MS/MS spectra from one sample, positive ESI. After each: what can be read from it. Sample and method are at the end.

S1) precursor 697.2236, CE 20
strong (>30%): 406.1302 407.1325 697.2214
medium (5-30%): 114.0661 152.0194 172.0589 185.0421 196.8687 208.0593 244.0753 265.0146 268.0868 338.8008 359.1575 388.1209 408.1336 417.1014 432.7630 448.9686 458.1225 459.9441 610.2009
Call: C25H42N2NaO19+; most likely C25H42N2O19 as [M+Na]+. No structure assigned. This scan alone may not settle the call. Estimated probability 0.83. Eluted at 1.3 min.
Candidates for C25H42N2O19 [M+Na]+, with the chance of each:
  Adgggg, CC(=O)NC1C(O)CC(OC2C(O)C(CO)OC(OC3C(O)C(CO)OC(O)C3NC(C)=O)C2O)(C(=O)O)OC1C(O)C(O)CO: 0.15
  CC(=O)NC(C=O)C(O)C(OC1OC(COC2(C(=O)O)CC(O)C(NC(C)=O)C(C(O)C(O)CO)O2)C(O)C(O)C1O)C(O)CO: 0.09
  CC(=O)NC(C=O)C(OC1OC(CO)C(O)C(OC2(C(=O)O)CC(O)C(NC(C)=O)C(C(O)C(O)CO)O2)C1O)C(O)C(O)CO: 0.05
  not listed: 0.71
Peak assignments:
  172.0589: C7H10NO4+
  208.0593: C10H10NO4+
  265.0146: C6H10NaO10+
  359.1575: C19H23N2O5+
  388.1209: C16H22NO10+
  458.1225: C17H25NNaO12+
  697.2214: precursor

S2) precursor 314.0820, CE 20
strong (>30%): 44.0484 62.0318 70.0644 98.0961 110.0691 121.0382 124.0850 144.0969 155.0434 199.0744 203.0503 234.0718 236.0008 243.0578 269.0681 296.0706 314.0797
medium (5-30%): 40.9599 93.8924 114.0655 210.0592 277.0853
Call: By mass alone: 114.0655 C4H8N3O+, 98.0961 C6H12N+, 70.0644 C4H8N+. Often a marker: 70.0644 (proline immonium); isomers are possible. Eluted at 1.3 min.

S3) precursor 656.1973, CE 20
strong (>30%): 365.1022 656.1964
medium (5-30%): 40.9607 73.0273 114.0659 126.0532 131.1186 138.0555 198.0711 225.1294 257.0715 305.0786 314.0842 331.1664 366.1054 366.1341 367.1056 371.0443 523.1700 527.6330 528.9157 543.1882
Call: Tentatively Glycan 3'-Sialyllactose, CC(=O)NC1C(O)CC(OC2C(O)C(CO)OC(OC3C(CO)OC(O)C(O)C3O)C2O)(C(=O)O)OC1C(O)C(O)CO or a related isomer (C23H39NO19, [M+Na]+). This scan alone may not settle the call. Estimated probability 0.61. Eluted at 1.3 min.
Candidates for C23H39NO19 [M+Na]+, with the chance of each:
  Glycan 3'-Sialyllactose, CC(=O)NC1C(O)CC(OC2C(O)C(CO)OC(OC3C(CO)OC(O)C(O)C3O)C2O)(C(=O)O)OC1C(O)C(O)CO: 0.23
  Glycan 6'-Sialyllactose, CC(=O)NC1C(O)CC(OCC2OC(OC3C(CO)OC(O)C(O)C3O)C(O)C(O)C2O)(C(=O)O)OC1C(O)C(O)CO: 0.06
  CC(=O)NC1C(O)CC(OC2C(O)C(CO)OC(OCC3OC(O)C(O)C(O)C3O)C2O)(C(=O)O)OC1C(O)C(O)CO: 0.05
  CC(=O)NC1C(O)CC(OCC2OC(O)C(O)C(O)C2OC2OC(CO)C(O)C(O)C2O)(C(=O)O)OC1C(O)C(O)CO: 0.04
  3'-Sialyllactose, CC(=O)NC1C(O)CC(OC2C(O)C(CO)OC(OC(C(O)CO)C(O)C(O)C=O)C2O)(C(=O)O)OC1C(O)C(O)CO: 0.03
  not listed: 0.59
Peak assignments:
  73.0273: C3H5O2+
  126.0532: C6H8NO2+
  305.0786: C19H13O4+
  314.0842: C13H16NO8+
  331.1664: C23H23O2+
  365.1022: C12H22NaO11+
  366.1341: C12H25NNaO10+
  367.1056: C10H23O14+
  543.1882: C21H35O16+ (C2H4NNaO3 lost)
  656.1964: precursor

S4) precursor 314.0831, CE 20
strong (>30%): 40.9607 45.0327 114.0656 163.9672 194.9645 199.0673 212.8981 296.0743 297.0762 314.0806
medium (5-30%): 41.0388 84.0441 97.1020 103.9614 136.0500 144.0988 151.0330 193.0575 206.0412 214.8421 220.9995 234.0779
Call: Mass differences fit H2O to 296.0743. By mass alone: 114.0656 C4H8N3O+, 84.0441 C4H6NO+, 45.0327 C2H5O+, 41.0388 C3H5+. Often a marker: 84.0441 (glutamate or glutamine fragment); isomers are possible. Eluted at 1.3 min.

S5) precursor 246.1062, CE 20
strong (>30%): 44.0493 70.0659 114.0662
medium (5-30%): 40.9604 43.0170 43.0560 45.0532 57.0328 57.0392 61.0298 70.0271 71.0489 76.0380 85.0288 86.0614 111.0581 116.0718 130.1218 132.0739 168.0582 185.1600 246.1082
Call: Best ion formula, uncertain: C9H16N3O5+. Estimated probability 0.66. Eluted at 1.3 min.
Candidates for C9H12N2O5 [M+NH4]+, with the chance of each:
  Zebularine, O=c1ncccn1C1OC(CO)C(O)C1O: 0.14
  not listed: 0.86
Peak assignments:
  43.0170: C2H3O+
  44.0493: C2H6N+
  57.0328: C3H5O+ (C6H11N3O4 lost)
  71.0489: C4H7O+ (C5H9N3O4 lost)
  76.0380: C2H6NO2+ (C7H10N2O3 lost)
  114.0662: C4H8N3O+ (C5H8O4 lost)
  130.1218: C7H16NO+ (C2N2O4 lost)
  246.1082: precursor

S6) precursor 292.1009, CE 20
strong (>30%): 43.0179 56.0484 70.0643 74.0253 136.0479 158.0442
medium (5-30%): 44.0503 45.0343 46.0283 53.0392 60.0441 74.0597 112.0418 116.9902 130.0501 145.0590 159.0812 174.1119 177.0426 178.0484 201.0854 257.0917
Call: Mass differences fit C6H10O5 to 130.0501. By mass alone: 74.0597 C3H8NO+, 70.0643 C4H8N+, 60.0441 C2H6NO+, 43.0179 C2H3O+. Often a marker: 70.0643 (proline immonium); isomers are possible. Eluted at 1.3 min.

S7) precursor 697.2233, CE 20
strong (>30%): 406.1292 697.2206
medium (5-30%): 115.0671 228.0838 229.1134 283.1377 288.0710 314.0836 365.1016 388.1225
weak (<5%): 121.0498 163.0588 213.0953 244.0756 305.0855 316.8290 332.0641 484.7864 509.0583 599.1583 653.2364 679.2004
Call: [M+Na]+ of C25H42N2O19; probably 6'-SLN, CC(=O)NC1C(O)OC(CO)C(OC2OC(COC3(C(=O)O)CC(O)C(NC(C)=O)C(C(O)C(O)CO)O3)C(O)C(O)C2O)C1O or a near isomer. This scan alone may not settle the call. Estimated probability 0.74. Eluted at 1.3 min.
Candidates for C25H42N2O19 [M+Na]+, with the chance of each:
  CC(=O)NC1C(O)OC(COC2(C(=O)O)CC(O)C(NC(C)=O)C(C(O)C(O)CO)O2)C(OC2OC(CO)C(O)C(O)C2O)C1O: 0.12
  6'-SLN, CC(=O)NC1C(O)OC(CO)C(OC2OC(COC3(C(=O)O)CC(O)C(NC(C)=O)C(C(O)C(O)CO)O3)C(O)C(O)C2O)C1O: 0.05
  beta-Galp-(1->3)-[beta-Neup5Ac-(2->6)]-GalpNAc, CC(=O)NC1C(O)CC(OCC2OC(O)C(NC(C)=O)C(OC3OC(CO)C(O)C(O)C3O)C2O)(C(=O)O)OC1C(O)C(O)CO: 0.04
  CC(=O)NC(C=O)C(O)C(OC1OC(COC2(C(=O)O)CC(O)C(NC(C)=O)C(C(O)C(O)CO)O2)C(O)C(O)C1O)C(O)CO: 0.04
  CC(=O)NC1C(O)OC(CO)C(OC2OC(CO)C(OC3(C(=O)O)CC(O)C(NC(C)=O)C(C(O)C(O)CO)O3)C(O)C2O)C1O: 0.04
  not listed: 0.71
Peak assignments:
  163.0588: C6H11O5+
  229.1134: C8H18N2NaO4+
  283.1377: C11H23O8+
  406.1292: C14H25NNaO11+
  697.2206: precursor

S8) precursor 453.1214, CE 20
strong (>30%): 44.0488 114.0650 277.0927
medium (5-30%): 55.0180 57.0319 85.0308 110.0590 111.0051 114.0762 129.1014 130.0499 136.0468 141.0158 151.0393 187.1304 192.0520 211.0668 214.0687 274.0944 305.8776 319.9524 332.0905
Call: Mass differences fit C6H8O6 to 277.0927. By mass alone: 129.1014 C6H13N2O+, 114.0650 C4H8N3O+, 110.0590 C6H8NO+, 44.0488 C2H6N+. Eluted at 1.3 min.

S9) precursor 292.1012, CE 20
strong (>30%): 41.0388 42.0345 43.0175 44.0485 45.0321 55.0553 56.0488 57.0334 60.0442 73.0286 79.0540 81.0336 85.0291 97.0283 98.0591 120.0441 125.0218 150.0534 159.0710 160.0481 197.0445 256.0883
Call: By mass alone: 98.0591 C5H8NO+, 79.0540 C6H7+, 60.0442 C2H6NO+, 57.0334 C3H5O+, 56.0488 C3H6N+, 43.0175 C2H3O+, 41.0388 C3H5+. Eluted at 1.3 min.

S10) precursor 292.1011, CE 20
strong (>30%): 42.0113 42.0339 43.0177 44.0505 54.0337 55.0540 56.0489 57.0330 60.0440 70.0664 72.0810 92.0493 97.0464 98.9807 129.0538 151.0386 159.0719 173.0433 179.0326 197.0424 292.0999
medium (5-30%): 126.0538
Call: By mass alone: 173.0433 C7H9O5+, 129.0538 C6H9O3+, 126.0538 C6H8NO2+, 92.0493 C6H6N+, 60.0440 C2H6NO+, 57.0330 C3H5O+, 56.0489 C3H6N+, 55.0540 C4H7+, 54.0337 C3H4N+, 43.0177 C2H3O+, 42.0339 C2H4N+. Eluted at 1.3 min.

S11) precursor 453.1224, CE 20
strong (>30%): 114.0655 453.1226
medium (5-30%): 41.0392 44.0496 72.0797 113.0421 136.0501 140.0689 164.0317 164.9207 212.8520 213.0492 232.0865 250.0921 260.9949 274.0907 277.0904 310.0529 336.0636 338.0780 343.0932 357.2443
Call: By mass alone: 114.0655 C4H8N3O+, 72.0797 C4H10N+, 44.0496 C2H6N+. Eluted at 1.3 min.

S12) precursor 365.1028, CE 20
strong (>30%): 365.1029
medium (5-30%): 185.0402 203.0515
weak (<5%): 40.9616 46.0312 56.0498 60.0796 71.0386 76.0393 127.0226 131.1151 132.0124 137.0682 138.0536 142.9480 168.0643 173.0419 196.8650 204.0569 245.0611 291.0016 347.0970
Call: Mass differences fit C6H10O5 to 203.0515. By mass alone: 138.0536 C7H8NO2+. Eluted at 1.3 min.

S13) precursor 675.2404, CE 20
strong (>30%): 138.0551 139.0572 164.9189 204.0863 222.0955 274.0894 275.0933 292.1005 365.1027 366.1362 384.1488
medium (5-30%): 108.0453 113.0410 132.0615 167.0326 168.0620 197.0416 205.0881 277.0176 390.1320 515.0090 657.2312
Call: [M+H]+ of C25H42N2O19; probably 6'-SLN, CC(=O)NC1C(O)OC(CO)C(OC2OC(COC3(C(=O)O)CC(O)C(NC(C)=O)C(C(O)C(O)CO)O3)C(O)C(O)C2O)C1O or a near isomer. Class: Organooxygen compounds. Estimated probability 0.90. Eluted at 1.3 min.
Candidates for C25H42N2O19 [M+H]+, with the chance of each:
  6'-SLN, CC(=O)NC1C(O)OC(CO)C(OC2OC(COC3(C(=O)O)CC(O)C(NC(C)=O)C(C(O)C(O)CO)O3)C(O)C(O)C2O)C1O: 0.24
  Adgggg, CC(=O)NC1C(O)CC(OC2C(O)C(CO)OC(OC3C(O)C(CO)OC(O)C3NC(C)=O)C2O)(C(=O)O)OC1C(O)C(O)CO: 0.06
  CC(=O)NC(C=O)C(O)C(OC1OC(COC2(C(=O)O)CC(O)C(NC(C)=O)C(C(O)C(O)CO)O2)C(O)C(O)C1O)C(O)CO: 0.03
  CC(=O)NC1C(O)OC(COC2(C(=O)O)CC(O)C(NC(C)=O)C(C(O)C(O)CO)O2)C(OC2OC(CO)C(O)C(O)C2O)C1O: 0.03
  not listed: 0.64
Peak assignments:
  167.0326: C8H7O4+
  222.0955: C8H16NO6+
  274.0894: C11H16NO7+
  277.0176: C9H9O10+
  292.1005: C11H18NO8+
  365.1027: C24H15NO3+•
  366.1362: C14H24NO10+
  384.1488: C17H24N2O8+•
  657.2312: C25H41N2O18+ (H2O lost)

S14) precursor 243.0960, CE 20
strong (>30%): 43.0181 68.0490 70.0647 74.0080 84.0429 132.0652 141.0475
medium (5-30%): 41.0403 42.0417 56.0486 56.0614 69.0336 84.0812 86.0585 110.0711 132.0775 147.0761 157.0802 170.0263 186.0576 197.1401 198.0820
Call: By mass alone: 70.0647 C4H8N+, 68.0490 C4H6N+, 56.0486 C3H6N+, 43.0181 C2H3O+. Often a marker: 70.0647 (proline immonium); isomers are possible. Eluted at 1.3 min.

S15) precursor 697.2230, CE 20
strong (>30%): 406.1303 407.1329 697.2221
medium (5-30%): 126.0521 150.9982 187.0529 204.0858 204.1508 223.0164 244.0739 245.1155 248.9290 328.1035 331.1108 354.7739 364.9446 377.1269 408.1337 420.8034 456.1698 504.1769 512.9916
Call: C25H42N2NaO19+; most likely C25H42N2O19 as [M+Na]+. No structure assigned. This scan alone may not settle the call. Estimated probability 0.91. Eluted at 1.3 min.
Candidates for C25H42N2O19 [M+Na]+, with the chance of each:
  3'-SLN, CC(=O)NC1C(O)OC(CO)C(OC2OC(CO)C(O)C(OC3(C(=O)O)CC(O)C(NC(C)=O)C(C(O)C(O)CO)O3)C2O)C1O: 0.07
  Adgggg, CC(=O)NC1C(O)CC(OC2C(O)C(CO)OC(OC3C(O)C(CO)OC(O)C3NC(C)=O)C2O)(C(=O)O)OC1C(O)C(O)CO: 0.06
  CC(=O)NC1C(O)OC(CO)C(OC2OC(CO)C(OC3(C(=O)O)CC(O)C(NC(C)=O)C(C(O)C(O)CO)O3)C(O)C2O)C1O: 0.05
  6'-SLN, CC(=O)NC1C(O)OC(CO)C(OC2OC(COC3(C(=O)O)CC(O)C(NC(C)=O)C(C(O)C(O)CO)O3)C(O)C(O)C2O)C1O: 0.04
  not listed: 0.78
Peak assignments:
  126.0521: C4H9NNaO2+
  204.0858: C8H14NO5+
  244.0739: C17H10NO+
  245.1155: C15H17O3+
  331.1108: C13H19N2O8+
  364.9446: C6H5O18+
  697.2221: precursor

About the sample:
Organism or sample type: Homo sapiens
Instrument: Bruker TIMS tof MS
Extract: FASP residue (concentrate)
Material: urine
This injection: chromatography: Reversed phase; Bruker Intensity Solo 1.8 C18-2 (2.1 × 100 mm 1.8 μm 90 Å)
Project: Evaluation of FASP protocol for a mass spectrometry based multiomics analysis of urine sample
